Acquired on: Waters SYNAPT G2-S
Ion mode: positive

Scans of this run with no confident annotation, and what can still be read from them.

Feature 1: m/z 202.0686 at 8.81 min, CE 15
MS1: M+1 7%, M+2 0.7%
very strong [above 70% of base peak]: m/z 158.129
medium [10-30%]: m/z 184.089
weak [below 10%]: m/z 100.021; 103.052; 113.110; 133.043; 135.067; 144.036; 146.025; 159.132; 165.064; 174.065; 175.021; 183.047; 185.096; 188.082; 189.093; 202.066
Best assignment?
Best ion formula, uncertain: C6H13NNaO5+. This spectrum alone may not be enough to confirm it. Some main peaks are unassigned, so the spectrum may be mixed.

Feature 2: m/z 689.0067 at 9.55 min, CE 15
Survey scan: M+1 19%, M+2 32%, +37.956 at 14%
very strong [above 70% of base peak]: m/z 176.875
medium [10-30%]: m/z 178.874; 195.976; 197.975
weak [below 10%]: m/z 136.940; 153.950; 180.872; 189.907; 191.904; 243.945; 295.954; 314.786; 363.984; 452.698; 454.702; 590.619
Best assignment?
Reads as inorganic or metal-containing ion. (p = 0.80)

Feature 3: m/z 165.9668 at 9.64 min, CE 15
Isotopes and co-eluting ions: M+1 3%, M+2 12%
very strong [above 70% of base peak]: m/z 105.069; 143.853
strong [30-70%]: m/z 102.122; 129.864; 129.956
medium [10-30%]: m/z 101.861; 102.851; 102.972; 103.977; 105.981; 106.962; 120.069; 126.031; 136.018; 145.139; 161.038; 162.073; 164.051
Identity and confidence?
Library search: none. No confident formula.

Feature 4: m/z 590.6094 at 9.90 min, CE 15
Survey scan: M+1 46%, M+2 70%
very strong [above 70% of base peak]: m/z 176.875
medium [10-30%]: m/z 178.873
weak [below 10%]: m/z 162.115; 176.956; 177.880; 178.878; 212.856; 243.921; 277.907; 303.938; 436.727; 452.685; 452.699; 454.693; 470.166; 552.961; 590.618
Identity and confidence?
Reads as inorganic or metal-containing ion. (p = 0.80)

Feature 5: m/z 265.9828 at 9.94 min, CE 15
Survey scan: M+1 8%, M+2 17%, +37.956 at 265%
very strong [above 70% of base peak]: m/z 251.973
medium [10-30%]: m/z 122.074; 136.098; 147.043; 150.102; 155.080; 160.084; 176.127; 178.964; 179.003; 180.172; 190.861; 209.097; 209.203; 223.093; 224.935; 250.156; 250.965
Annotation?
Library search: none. No confident formula.

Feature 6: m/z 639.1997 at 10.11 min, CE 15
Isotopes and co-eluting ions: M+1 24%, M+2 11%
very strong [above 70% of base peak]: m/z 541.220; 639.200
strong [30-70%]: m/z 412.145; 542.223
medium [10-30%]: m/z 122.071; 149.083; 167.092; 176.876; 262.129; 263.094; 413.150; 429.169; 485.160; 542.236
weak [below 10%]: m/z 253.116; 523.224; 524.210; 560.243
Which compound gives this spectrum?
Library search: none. Candidate ion formulas, none certain: C24H39N4O12S2+ 0.26. Low-mass fragments fit 122.071 C6H8N3+.

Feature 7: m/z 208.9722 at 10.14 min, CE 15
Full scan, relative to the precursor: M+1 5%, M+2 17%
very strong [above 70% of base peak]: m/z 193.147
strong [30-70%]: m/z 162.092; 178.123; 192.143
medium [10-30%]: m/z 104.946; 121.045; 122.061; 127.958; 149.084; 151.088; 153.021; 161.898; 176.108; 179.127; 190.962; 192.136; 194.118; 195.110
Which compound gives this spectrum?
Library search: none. No confident formula. Losses from the precursor: H2O to 190.962.

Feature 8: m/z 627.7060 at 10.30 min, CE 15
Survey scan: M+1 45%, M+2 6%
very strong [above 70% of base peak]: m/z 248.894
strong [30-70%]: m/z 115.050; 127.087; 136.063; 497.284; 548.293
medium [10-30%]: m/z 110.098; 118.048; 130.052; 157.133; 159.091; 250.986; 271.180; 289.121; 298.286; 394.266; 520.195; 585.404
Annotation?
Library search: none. No confident formula. Low-mass fragments fit 159.091 C10H11N2+, 127.087 C6H11N2O+, 115.050 C4H7N2O2+. Possible markers: 159.091 (tryptophan immonium).

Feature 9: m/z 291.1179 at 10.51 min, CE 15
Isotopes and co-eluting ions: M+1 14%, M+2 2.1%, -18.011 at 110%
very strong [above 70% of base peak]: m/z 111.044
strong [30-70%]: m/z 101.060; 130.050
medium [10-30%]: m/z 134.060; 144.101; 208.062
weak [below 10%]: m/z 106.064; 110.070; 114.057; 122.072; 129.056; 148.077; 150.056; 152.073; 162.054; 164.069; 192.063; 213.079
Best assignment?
Best ion formula, uncertain: C11H19N2O7+. Another ion of the same compound would help confirm this. (p = 0.81)

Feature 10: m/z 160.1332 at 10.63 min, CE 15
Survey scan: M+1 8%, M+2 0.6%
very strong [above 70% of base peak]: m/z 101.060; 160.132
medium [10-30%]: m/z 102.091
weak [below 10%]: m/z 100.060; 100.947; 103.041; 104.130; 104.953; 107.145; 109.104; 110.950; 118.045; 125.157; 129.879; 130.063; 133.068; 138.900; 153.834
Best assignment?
Fragments: 102.091 C5H12NO+, 101.060 C5H9O2+. Best ion formula, uncertain: C8H18NO2+. (p = 0.77).
Structure candidates for C8H18NO2 [M]+, most likely first: methacholine, CC(=O)OC(C)C[N+](C)(C)C 0.24; other 0.76

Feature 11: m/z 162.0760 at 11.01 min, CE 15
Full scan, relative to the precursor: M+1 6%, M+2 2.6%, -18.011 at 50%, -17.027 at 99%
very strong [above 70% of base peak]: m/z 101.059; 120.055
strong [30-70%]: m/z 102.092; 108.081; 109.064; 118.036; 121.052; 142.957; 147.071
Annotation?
Best ion formula, uncertain: C6H12NO4+. A better scan would help confirm this. Some main peaks are unassigned, so the spectrum may be mixed.

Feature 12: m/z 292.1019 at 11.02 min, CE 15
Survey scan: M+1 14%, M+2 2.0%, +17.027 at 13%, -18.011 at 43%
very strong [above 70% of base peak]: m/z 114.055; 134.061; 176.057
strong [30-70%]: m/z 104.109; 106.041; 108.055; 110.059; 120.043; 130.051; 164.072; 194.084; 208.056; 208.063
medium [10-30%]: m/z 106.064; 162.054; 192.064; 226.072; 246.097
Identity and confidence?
Ion formula C11H18NO8+; adduct and structure open. A better scan would help confirm this.

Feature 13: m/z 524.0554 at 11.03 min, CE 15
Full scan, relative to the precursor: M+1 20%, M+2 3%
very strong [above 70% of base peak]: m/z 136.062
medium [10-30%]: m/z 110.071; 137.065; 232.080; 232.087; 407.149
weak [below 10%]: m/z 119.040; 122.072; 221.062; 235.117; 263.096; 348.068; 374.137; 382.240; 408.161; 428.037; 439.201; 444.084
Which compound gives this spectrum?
Fragment formulas: 428.037 C10H16N5O10P2+, 136.062 C5H6N5+, 122.072 C6H8N3+, 110.071 C5H8N3+. Best ion formula, uncertain: C15H20N5O12P2+. (p = 0.68)

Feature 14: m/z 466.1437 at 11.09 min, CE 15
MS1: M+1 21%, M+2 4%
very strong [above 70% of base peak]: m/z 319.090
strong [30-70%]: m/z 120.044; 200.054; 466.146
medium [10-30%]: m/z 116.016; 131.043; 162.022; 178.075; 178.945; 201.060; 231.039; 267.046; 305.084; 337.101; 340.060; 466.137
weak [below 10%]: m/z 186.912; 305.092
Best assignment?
Fragments: 337.101 C14H14N6NaO3+, 201.060 C4H10N4NaO4+, 131.043 C2H8N2NaO3+, 120.044 C7H6NO+. C19H21N7NaO6+; most likely C19H21N7O6 as [M+Na]+. No structure assigned. Class: Carboxylic acids and derivatives. (p = 0.72).
Structure candidates for C19H21N7O6 [M+Na]+, most likely first: Dihydrofolic acid, Nc1nc(=O)c2c([nH]1)NCC(CNc1ccc(C(=O)NC(CCC(=O)O)C(=O)O)cc1)=N2 0.47; other 0.53

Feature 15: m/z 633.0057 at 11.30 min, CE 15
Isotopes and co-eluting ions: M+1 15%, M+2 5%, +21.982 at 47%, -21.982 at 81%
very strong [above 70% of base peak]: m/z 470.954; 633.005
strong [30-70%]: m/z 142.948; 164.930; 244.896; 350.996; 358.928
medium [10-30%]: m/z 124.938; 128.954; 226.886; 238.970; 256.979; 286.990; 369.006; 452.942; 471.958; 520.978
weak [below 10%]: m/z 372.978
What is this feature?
Reads as inorganic or metal-containing ion. (p = 0.80)

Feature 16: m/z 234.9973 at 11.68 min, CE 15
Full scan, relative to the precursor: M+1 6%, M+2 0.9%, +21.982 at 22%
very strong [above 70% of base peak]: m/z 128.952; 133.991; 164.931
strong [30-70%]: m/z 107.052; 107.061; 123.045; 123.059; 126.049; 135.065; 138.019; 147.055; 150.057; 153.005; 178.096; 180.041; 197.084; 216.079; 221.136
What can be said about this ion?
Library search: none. No confident formula.

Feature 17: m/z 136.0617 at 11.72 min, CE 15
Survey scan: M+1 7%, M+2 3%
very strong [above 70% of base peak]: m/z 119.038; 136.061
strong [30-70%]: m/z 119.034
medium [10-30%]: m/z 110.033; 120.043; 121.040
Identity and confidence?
Ion formula C5H6N5+; adduct and structure open. A better scan would help confirm this.

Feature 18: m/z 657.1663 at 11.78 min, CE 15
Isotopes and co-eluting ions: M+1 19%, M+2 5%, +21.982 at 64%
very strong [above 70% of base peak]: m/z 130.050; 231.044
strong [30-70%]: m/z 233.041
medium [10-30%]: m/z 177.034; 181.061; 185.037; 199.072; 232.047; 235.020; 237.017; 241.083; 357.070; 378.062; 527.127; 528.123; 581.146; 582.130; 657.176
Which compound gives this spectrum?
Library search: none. No confident formula. Low-mass fragments fit 130.050 C5H8NO3+.

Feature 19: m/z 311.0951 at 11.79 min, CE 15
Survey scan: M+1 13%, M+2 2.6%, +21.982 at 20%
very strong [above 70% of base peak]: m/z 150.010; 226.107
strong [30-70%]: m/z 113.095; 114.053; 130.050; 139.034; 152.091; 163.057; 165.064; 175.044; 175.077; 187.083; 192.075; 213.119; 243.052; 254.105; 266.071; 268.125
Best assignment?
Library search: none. No confident formula. Losses from the precursor: H3PO4 to 213.119. Low-mass fragments fit 130.050 C5H8NO3+.

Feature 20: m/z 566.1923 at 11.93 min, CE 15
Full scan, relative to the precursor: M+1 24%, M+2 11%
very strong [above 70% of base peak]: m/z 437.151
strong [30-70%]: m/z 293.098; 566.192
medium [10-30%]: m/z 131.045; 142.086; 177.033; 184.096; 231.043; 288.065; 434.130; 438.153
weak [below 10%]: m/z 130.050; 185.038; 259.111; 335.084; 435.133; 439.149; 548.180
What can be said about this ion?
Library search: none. No confident formula. Losses from the precursor: C5H7NO3 to 437.151. Low-mass fragments fit 130.050 C5H8NO3+.

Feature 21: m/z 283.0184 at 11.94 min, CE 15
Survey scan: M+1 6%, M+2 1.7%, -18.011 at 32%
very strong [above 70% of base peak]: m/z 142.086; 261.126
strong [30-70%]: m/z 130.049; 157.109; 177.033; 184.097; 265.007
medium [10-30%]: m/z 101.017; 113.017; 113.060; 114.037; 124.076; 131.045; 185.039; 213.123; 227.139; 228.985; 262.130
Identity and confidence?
Best ion formula, uncertain: C6H13NaO9P+. A better scan would help confirm this. Some main peaks are unassigned, so the spectrum may be mixed.

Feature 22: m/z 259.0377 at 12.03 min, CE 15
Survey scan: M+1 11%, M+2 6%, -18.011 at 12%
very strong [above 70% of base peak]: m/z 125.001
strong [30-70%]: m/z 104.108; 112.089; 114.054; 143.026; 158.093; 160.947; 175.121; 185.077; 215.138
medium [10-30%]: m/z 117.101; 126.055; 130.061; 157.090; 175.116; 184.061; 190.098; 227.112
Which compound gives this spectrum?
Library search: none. No confident formula.

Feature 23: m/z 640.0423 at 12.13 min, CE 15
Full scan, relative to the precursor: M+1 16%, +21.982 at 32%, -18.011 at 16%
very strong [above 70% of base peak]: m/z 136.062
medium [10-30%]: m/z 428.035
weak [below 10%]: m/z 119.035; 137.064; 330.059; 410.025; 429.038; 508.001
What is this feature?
[M+H]+ of C15H24N5O17P3; a weak lead is Nc1ncnc2c1ncn2C1OC(COP(=O)(O)OP(=O)(O)OCC(O)C(O)C(O)C=O)C(O)C1OP(=O)(O)O or something close to it. Class: Purine nucleotides. (p = 0.53).
Structure candidates for C15H24N5O17P3 [M+H]+, most likely first: Nc1ncnc2c1ncn2C1OC(COP(=O)(O)OP(=O)(O)OCC(O)C(O)C(O)C=O)C(O)C1OP(=O)(O)O 0.14; Nc1ncnc2c1ncn2C1OC(COP(=O)(O)OP(=O)(O)OCC2OC(O)C(O)C2O)C(O)C1OP(=O)(O)O 0.05; ADP-ribose 2'-phosphate, Nc1ncnc2c1ncn2C1OC(COP(=O)(O)OP(=O)(O)OC2OC(CO)C(O)C2O)C(O)C1OP(=O)(O)O 0.03; other 0.78

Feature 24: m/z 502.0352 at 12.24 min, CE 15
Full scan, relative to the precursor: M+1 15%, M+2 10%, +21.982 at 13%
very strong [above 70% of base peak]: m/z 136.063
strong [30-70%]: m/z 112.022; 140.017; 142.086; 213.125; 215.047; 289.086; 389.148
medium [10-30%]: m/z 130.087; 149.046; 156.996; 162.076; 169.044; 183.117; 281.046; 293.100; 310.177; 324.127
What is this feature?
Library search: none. No confident formula. Low-mass fragments fit 130.087 C6H12NO2+.

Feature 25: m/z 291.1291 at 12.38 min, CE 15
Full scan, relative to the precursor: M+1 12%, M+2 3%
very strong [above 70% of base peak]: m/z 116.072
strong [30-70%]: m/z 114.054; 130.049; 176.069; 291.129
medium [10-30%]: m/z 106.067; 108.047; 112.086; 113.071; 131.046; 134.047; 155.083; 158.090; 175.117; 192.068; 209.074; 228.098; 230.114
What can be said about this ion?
Best ion formula, uncertain: C10H19N4O6+. A better scan would help confirm this.
